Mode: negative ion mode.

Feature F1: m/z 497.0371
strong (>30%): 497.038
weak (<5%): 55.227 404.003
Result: Ion formula C24H17O8S2-; adduct and structure open. A better scan would help confirm this.

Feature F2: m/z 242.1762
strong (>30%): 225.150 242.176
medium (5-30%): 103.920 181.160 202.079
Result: C13H24NO3-; most likely C13H25NO3 as [M-H]-. No structure assigned.
Assigned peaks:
- 181.160 C12H21O- (CH3NO2 lost)
- 225.150 C13H21O3- (NH3 lost)
- 242.176 C13H24NO3- (precursor)

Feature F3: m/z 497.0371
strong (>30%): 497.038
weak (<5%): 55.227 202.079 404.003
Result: C24H17O8S2-; most likely C24H18O8S2 as [M-H]-. No structure assigned. A better scan would help confirm this.
Ranked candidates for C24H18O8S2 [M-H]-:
- O=S(=O)(O)c1ccc(Oc2ccc(S(=O)(=O)c3ccc(Oc4ccc(O)cc4)cc3)cc2)cc1 (in silico) (0.15)
- O=S(=O)(c1ccc(O)cc1)c1ccc(OOc2ccc(S(=O)(=O)c3ccc(O)cc3)cc2)cc1 (0.08)
- not listed (0.77)
Assigned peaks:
- 404.003 C18H12O7S2-•
- 497.038 C24H17O8S2- (precursor)

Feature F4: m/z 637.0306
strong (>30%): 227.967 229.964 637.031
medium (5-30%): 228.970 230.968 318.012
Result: Likely inorganic or metal-containing ion.

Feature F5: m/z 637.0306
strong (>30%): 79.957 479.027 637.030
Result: Likely inorganic or metal-containing ion. A better scan would help confirm this.

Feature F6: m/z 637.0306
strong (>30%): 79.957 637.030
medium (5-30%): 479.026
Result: Likely inorganic or metal-containing ion. A better scan would help confirm this.

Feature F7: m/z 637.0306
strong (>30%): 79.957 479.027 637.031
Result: Likely inorganic or metal-containing ion. A better scan would help confirm this.

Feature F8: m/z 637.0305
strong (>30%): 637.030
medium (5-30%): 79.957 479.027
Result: Likely inorganic or metal-containing ion. A better scan would help confirm this.
